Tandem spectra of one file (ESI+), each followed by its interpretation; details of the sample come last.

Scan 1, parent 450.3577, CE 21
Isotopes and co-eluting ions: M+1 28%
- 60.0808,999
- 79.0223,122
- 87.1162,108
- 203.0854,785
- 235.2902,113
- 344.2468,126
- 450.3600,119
Ion formula probably C27H48NO4+. tR 3.7 min.

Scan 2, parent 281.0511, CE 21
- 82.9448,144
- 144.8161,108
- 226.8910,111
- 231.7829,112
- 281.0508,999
Likely inorganic or metal-containing ion. Estimated probability 0.65. tR 3.7 min.

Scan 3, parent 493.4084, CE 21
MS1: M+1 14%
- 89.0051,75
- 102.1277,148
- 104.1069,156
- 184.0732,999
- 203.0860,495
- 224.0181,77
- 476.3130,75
No confident formula. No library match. tR 3.7 min.

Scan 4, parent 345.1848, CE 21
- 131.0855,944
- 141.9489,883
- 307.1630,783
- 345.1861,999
Composition C24H25O2+; not identified further. This scan alone may not settle the call. tR 3.7 min.

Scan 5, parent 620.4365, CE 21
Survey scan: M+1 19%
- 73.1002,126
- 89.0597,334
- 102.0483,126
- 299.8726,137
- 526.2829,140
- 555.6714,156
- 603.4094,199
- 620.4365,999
Ion formula probably C32H62NO10+. This scan alone may not settle the call. Estimated probability 0.72. tR 3.8 min.
Candidates for C32H58O10 [M+NH4]+, with the chance of each: 0.26 CCCCCCCCc1ccc(OCCOCCOCCOCCOCCOCCOCCOCCOCCO)cc1; 0.74 something else
Peaks: 620.4365 precursor; 603.4094 C32H59O10+ loss of NH3; 89.0597 C4H9O2+; 73.1002 C5H13+

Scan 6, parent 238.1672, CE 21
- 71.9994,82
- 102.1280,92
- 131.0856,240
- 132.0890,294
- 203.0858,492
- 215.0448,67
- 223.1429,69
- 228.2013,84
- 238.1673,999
Composition C18H21+; not identified further. The selected precursor is its M+1 isotope peak. tR 3.8 min.

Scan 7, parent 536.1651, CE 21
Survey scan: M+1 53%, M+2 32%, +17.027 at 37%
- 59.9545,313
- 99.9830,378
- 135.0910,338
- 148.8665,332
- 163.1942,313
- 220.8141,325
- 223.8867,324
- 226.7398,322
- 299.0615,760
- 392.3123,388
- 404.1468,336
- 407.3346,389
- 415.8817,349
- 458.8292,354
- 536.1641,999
Likely siloxane background ion. This scan alone may not settle the call. Estimated probability 0.93. tR 3.8 min.

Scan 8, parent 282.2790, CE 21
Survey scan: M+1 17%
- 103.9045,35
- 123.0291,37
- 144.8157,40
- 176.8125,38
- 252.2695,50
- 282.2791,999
Ion formula probably C18H36NO+. tR 3.8 min.

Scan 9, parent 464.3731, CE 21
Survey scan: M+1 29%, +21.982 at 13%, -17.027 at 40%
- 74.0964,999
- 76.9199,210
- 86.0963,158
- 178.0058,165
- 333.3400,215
Ion formula probably C28H50NO4+. Estimated probability 0.52. tR 3.8 min.
Peaks: 86.0963 C5H12N+; 74.0964 C4H12N+

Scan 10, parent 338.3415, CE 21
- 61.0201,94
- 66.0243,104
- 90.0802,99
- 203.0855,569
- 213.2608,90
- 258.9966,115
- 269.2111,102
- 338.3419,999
Ion formula probably C22H44NO+. This scan alone may not settle the call. tR 3.8 min.

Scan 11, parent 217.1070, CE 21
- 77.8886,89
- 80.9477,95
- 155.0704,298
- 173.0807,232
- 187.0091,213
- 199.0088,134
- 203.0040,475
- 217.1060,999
No confident formula. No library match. The spectrum may be mixed. tR 3.8 min.

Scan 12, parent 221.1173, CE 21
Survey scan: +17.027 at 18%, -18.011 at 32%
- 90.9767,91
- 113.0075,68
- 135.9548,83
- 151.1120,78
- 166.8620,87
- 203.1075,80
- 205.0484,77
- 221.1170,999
Ion formula probably C13H17O3+. Possibly formed in the source. tR 3.8 min.

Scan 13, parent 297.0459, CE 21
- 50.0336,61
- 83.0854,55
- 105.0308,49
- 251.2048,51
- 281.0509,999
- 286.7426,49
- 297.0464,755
Likely siloxane background ion. This scan alone may not settle the call. Estimated probability 0.93. The spectrum may be mixed. tR 3.8 min.

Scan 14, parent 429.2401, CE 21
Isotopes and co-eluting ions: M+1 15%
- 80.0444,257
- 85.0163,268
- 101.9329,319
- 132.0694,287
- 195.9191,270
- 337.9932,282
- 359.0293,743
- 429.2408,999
Likely siloxane background ion. This scan alone may not settle the call. Estimated probability 0.93. tR 3.8 min.

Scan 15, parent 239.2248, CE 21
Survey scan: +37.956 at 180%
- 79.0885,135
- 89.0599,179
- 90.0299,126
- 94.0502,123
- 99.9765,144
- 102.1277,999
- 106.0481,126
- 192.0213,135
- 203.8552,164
No confident formula. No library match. tR 3.8 min.

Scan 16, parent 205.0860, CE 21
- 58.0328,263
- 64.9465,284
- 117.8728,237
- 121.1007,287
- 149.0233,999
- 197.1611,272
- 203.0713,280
C12H13O3+; most likely C12H12O3 as [M+H]+. No structure assigned. tR 3.8 min.

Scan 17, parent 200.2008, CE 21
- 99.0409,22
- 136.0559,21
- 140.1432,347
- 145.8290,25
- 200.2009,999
C12H26NO+; most likely C12H25NO as [M+H]+. No structure assigned. Estimated probability 0.85. tR 3.8 min.
Peaks: 200.2009 precursor; 140.1432 C9H18N+ loss of C3H8O

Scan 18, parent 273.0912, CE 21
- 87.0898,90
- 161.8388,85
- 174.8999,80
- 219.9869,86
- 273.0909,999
Ion formula probably C19H13O2+. This scan alone may not settle the call. tR 3.8 min.

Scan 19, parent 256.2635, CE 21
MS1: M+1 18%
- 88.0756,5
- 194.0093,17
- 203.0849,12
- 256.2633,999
Composition C16H34NO+; not identified further. This scan alone may not settle the call. tR 3.8 min.

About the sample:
Species: Homo sapiens; human cytomegalovirus
Mass spectrometer: Thermo Orbitrap Exploris 240
Sample metadata: time: 72 hours post infection; method: positive mode, reversed phase C18; strain: primary human foreskin fibroblasts (HFF); dose: 100 ug/mL; treatment: HCMV infection with phosphonoacetic acid; material: cultured primary fibroblast cells
Project: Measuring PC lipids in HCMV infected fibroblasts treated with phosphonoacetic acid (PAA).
